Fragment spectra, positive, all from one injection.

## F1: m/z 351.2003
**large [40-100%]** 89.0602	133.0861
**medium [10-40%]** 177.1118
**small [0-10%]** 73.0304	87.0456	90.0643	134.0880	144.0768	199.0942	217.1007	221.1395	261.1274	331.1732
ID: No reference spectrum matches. Tentative formulas, best first: C16H31O8+, score 0.19. Small ions: 144.0768 C5H10N3O2+, 133.0861 C6H13O3+, 89.0602 C4H9O2+. RT = 3.7 min

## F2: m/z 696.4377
**large [40-100%]** 89.0600 [C4H9O2+ (piece *CCOCCO)]	133.0864 [C6H13O3+ (piece *CCOCCOCCO)]	177.1121 [C8H17O4+ (piece *CCOCCOCCOCCO)]
**medium [10-40%]** 134.0902	221.1378 [C10H21O5+ (piece *CCOCCOCCOCCOCCO)]	679.4094	696.4404 [C30H66NO16+ (precursor)]
**small [0-10%]** 87.0454	131.0696 [C6H11O3+]	175.0955	178.1158	219.1232 [C10H19O5+]	265.1636	309.1944	635.3843	680.4146
ID: Likely HO-PEG15-OH, OCCOCCOCCOCCOCCOCCOCCOCCOCCOCCOCCOCCOCCOCCOCCO (C30H62O16, [M+NH4]+). Likely class: Organooxygen compounds. Confidence 0.75. RT = 3.7 min.
Possible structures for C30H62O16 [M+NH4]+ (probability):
HO-PEG15-OH, OCCOCCOCCOCCOCCOCCOCCOCCOCCOCCOCCOCCOCCOCCOCCO 0.75
other 0.25

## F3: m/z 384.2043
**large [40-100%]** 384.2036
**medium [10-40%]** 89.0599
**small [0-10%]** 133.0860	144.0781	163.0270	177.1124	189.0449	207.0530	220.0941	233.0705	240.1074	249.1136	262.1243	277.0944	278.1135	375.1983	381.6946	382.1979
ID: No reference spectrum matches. No formula scored well. Small ions: 133.0860 C6H13O3+, 89.0599 C4H9O2+. RT = 3.8 min

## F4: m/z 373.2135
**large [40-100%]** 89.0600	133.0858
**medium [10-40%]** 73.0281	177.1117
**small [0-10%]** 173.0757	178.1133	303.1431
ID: Reads as magnesium adduct ion (MgC17H35NO4S+). Confidence 0.54. RT = 3.8 min

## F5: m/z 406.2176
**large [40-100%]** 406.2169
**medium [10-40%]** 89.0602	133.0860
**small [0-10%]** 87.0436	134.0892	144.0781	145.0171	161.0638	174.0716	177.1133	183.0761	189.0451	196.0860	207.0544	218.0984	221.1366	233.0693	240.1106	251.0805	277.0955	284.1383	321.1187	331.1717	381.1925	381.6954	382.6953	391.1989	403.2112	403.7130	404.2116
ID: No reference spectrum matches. No formula scored well. Small ions: 133.0860 C6H13O3+, 89.0602 C4H9O2+, 87.0436 C4H7O2+. RT = 3.8 min

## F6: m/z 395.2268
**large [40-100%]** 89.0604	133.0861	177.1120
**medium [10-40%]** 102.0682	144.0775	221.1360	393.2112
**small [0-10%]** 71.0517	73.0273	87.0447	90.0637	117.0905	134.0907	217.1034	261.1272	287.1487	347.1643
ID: Reads as magnesium adduct ion (MgC18H33N3O5+). Confidence 0.52. RT = 3.8 min

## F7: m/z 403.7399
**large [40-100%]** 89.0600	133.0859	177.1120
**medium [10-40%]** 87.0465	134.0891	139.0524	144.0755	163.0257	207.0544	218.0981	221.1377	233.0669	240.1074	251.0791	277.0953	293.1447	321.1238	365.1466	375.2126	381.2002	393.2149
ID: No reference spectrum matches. No formula scored well. Small ions: 133.0859 C6H13O3+, 89.0600 C4H9O2+. RT = 3.8 min

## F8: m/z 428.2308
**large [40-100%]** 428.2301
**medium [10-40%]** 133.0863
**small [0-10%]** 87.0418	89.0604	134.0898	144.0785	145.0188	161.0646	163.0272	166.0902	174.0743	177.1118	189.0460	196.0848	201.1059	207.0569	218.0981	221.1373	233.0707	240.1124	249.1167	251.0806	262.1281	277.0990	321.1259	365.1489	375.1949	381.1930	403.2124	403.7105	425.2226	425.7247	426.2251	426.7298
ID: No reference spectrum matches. No formula scored well. Small ions: 133.0863 C6H13O3+, 89.0604 C4H9O2+. RT = 3.9 min

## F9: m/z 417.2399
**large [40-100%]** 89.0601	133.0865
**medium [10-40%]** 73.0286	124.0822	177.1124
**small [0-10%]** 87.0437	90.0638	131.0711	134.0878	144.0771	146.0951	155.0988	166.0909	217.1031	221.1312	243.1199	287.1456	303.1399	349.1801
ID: Reads as magnesium adduct ion (MgC13H37N4O9+). Confidence 0.59. RT = 3.9 min

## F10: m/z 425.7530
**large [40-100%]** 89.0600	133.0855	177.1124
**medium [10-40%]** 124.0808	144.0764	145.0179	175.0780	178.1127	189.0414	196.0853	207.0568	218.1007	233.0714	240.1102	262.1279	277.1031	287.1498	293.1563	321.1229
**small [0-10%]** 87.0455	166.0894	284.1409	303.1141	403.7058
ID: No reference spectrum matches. No formula scored well. Small ions: 144.0764 C5H10N3O2+, 89.0600 C4H9O2+. RT = 3.9 min

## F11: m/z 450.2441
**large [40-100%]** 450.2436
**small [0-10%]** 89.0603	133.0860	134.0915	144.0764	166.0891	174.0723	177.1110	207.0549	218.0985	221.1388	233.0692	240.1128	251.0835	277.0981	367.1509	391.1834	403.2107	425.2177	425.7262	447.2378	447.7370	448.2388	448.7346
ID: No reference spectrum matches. No formula scored well. Small ions: 133.0860 C6H13O3+, 89.0603 C4H9O2+. RT = 3.9 min

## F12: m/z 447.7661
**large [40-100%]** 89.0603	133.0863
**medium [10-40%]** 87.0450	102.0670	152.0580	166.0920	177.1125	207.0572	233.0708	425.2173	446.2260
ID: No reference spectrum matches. No formula scored well. Small ions: 133.0863 C6H13O3+, 89.0603 C4H9O2+. RT = 3.9 min

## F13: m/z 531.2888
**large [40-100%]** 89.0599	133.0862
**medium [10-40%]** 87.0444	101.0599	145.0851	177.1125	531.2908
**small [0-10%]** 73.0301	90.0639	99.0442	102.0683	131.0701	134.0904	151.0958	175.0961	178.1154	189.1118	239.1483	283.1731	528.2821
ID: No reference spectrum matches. No formula scored well. Small ions: 133.0862 C6H13O3+, 101.0599 C5H9O2+, 89.0599 C4H9O2+, 87.0444 C4H7O2+. RT = 4.0 min

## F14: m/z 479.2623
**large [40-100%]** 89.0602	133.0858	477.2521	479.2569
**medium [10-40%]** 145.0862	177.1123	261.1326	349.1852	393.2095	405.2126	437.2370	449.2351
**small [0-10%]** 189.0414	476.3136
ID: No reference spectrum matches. No formula scored well. Small ions: 145.0862 C7H13O3+, 133.0858 C6H13O3+, 89.0602 C4H9O2+. RT = 4.2 min

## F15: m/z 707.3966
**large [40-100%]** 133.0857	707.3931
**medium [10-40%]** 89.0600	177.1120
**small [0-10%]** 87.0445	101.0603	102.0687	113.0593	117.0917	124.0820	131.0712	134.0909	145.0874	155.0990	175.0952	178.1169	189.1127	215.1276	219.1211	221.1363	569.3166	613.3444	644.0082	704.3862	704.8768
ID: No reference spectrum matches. No formula scored well. Small ions: 101.0603 C5H9O2+, 89.0600 C4H9O2+, 87.0445 C4H7O2+. RT = 4.2 min

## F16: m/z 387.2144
**large [40-100%]** 89.0599 [C4H9O2+]
**medium [10-40%]** 98.9851 [H4O4P+]	101.0967 [C6H13O+ (piece *CCOCCCC)]	125.0004 [C2H6O4P+]	145.1222 [C8H17O2+ (piece *CCOCCOCCCC)]	187.0364 [C4H12O6P+]	243.0994 [C8H20O6P+ (piece *OP(=O)(O)OCCOCCOCCCC)]
**small [0-10%]** 83.0860 [C6H11+]	90.0637	169.0248	177.0882	207.0976
ID: Likely bis[2-(2-butoxyethoxy)ethyl] hydrogen phosphate, CCCCOCCOCCOP(=O)(O)OCCOCCOCCCC (C16H35O8P, [M+H]+). Confidence 0.70. RT = 4.5 min.
Possible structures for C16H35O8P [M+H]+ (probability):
bis[2-(2-butoxyethoxy)ethyl] hydrogen phosphate, CCCCOCCOCCOP(=O)(O)OCCOCCOCCCC 0.70
other 0.30

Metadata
Source given for the study: Marine Sediment
Acquired on: impact
Extract: 50% methanol
Material: marine reef sediment
Method: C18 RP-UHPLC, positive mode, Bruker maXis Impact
Data set: SEED Sediment Samples Dec 2018
Tags: Marine Sediment, Reef, Soil
Accession: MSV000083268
